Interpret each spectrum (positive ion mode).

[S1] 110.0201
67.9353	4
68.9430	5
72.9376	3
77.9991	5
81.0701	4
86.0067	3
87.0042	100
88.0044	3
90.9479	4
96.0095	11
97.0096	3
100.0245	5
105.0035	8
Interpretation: Probably not a sample metabolite as such: magnesium adduct ion, MgC2H4N3O+. (p = 0.92). RT = 0.1 min

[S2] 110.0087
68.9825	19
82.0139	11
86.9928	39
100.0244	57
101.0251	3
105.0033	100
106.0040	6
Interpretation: Probably not a sample metabolite as such: magnesium adduct ion, MgC3H4NO2+. (p = 0.96). RT = 0.2 min

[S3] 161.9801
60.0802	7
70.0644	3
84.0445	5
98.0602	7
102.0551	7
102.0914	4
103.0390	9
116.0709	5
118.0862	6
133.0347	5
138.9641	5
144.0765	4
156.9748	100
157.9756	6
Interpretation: Unassigned. RT = 0.3 min

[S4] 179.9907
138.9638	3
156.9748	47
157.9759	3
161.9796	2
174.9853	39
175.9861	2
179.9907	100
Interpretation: Likely inorganic or metal-containing ion. (p = 0.80). RT = 0.3 min

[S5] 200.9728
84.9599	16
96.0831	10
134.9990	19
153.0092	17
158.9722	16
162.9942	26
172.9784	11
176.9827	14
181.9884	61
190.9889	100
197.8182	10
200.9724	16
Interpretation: Probably not a sample metabolite as such: magnesium adduct ion, MgC8H3NO2S+. (p = 0.62). RT = 0.2 min

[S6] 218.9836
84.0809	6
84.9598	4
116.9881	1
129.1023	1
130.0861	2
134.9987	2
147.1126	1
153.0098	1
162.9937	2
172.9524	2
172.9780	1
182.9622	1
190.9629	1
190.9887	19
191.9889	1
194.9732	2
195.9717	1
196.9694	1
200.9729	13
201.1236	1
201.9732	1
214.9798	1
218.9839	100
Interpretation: Ion formula probably C7H4N2NaO3S+. The call may need more than this one scan. (p = 0.69). RT = 0.2 min.
Peak assignments: 218.9839 = C7H4N2NaO3S+ (precursor); 190.9887 = C6H4N2NaO2S+ (loss of CO); 162.9937 = C5H4N2NaOS+ (loss of C2O2); 134.9987 = C4H4N2NaS+ (loss of C3O3)

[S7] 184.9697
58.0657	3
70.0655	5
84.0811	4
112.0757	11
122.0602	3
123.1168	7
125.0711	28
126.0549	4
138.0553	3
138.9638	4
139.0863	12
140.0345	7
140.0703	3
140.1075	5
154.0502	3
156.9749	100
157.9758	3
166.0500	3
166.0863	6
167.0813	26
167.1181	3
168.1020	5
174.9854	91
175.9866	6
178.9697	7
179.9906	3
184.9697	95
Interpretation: Likely inorganic or metal-containing ion. This scan alone may not settle the call. (p = 0.78). RT = 0.3 min

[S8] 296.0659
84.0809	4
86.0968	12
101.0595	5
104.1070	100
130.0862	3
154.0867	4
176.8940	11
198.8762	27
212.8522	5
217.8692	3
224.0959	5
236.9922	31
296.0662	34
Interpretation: Likely Glycero-3-phosphocholine, C[N+](C)(C)CCOP(=O)([O-])OCC(O)CO (C8H20NO6P, [M+K]+). Class: Glycerophospholipids. (p = 0.89). RT = 0.3 min.
Peak assignments: 296.0662 = C8H20KNO6P+ (precursor); 236.9922 = C5H11KO6P+ from *CCOP(=O)([O-])OCC(O)CO; 104.1070 = C5H14NO+ choline; 101.0595 = C5H9O2+; 86.0968 = C5H12N+
Ranked candidates for C8H20NO6P [M+K]+: Glycero-3-phosphocholine, C[N+](C)(C)CCOP(=O)([O-])OCC(O)CO: 0.89; not listed: 0.11

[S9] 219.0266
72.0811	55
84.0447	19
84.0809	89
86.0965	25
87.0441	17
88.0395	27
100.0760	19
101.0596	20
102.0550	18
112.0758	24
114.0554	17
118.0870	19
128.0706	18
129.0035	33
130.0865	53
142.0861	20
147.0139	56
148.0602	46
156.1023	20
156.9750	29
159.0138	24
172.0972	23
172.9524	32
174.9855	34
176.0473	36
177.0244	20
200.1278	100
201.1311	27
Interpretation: By mass alone: 114.0554 C5H8NO2+, 102.0550 C4H8NO2+, 88.0395 C3H6NO2+, 84.0447 C4H6NO+. RT = 0.3 min

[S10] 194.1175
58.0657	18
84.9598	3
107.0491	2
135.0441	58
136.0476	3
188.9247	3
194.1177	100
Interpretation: Tentatively (4-carboxyphenyl)methyl-trimethylazanium, C[N+](C)(C)Cc1ccc(C(=O)O)cc1 (C11H16NO2, [M]+). (p = 0.57). RT = 0.0 min.
Peak assignments: 194.1177 = C11H16NO2+ (precursor); 135.0441 = C8H7O2+ (loss of C3H9N); 107.0491 = C7H7O+ (loss of C4H9NO); 58.0657 = C3H8N+
Ranked candidates for C11H16NO2 [M]+: (4-carboxyphenyl)methyl-trimethylazanium, C[N+](C)(C)Cc1ccc(C(=O)O)cc1: 0.57; (3-carboxyphenyl)methyl-trimethylazanium, C[N+](C)(C)Cc1cccc(C(=O)O)c1: 0.06; not listed: 0.37

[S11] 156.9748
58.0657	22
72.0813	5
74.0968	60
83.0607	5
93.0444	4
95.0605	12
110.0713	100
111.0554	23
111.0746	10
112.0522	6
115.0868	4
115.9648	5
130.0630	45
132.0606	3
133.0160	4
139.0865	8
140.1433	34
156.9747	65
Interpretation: Unknown. RT = 0.3 min

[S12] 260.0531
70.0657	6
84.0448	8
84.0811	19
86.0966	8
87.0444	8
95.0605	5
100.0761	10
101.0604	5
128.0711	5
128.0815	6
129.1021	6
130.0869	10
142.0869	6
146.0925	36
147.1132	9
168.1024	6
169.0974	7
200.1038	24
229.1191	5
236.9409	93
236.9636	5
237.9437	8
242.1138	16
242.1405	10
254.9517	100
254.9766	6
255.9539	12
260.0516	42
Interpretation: Ion formula probably C6H15NO8P+. The call may need more than this one scan. RT = 0.3 min

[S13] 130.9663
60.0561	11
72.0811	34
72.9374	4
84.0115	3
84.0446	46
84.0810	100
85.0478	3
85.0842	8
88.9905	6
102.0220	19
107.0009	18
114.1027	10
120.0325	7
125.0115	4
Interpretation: Probably not a sample metabolite as such: iron adduct ion, FeC2H5NO2+. This scan alone may not settle the call. (p = 0.95). RT = 0.2 min

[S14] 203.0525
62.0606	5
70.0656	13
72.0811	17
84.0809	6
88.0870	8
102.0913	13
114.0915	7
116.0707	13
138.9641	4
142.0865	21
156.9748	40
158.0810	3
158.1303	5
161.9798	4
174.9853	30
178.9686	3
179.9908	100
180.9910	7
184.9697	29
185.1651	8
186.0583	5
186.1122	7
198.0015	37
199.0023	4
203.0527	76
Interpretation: Not annotated. RT = 0.3 min

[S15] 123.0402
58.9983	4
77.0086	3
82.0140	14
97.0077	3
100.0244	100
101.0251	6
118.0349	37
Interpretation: Probably not a sample metabolite as such: magnesium adduct ion, MgC4H7N2O+. (p = 0.89). RT = 0.2 min

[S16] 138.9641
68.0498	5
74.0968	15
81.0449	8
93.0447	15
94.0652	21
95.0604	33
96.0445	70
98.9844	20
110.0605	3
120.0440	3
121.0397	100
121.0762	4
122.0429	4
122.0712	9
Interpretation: Unknown. RT = 0.3 min

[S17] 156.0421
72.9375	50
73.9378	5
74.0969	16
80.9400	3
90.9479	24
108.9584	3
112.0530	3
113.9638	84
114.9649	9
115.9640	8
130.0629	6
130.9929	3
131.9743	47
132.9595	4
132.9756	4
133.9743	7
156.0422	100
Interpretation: Likely inorganic or metal-containing ion. This scan alone may not settle the call. (p = 0.78). RT = 0.0 min

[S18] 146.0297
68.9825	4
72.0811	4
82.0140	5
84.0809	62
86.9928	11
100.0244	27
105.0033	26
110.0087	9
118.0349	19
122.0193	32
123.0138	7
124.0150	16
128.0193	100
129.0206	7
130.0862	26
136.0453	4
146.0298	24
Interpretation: Probably not a sample metabolite as such: magnesium adduct ion, MgC3H8NO4+. (p = 0.67). RT = 0.2 min

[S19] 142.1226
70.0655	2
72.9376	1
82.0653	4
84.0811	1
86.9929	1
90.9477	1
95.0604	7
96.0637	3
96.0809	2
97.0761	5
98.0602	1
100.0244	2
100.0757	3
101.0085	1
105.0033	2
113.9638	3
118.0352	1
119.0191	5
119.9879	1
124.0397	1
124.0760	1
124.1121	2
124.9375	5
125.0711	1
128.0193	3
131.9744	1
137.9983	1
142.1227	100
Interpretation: Ion formula probably C8H16NO+. RT = 0.3 min

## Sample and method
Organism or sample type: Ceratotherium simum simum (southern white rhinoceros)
Mass spectrometer: Q Exactive
Setting: zoo
Health: healthy
Extract: methanol-water (1:1)
Sex: female
Method: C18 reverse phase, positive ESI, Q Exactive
Material: feces
Latitude and longitude as deposited: 32.88 N, 117.23 W
Project: SD Zoo - Rhino fecal samples 2019
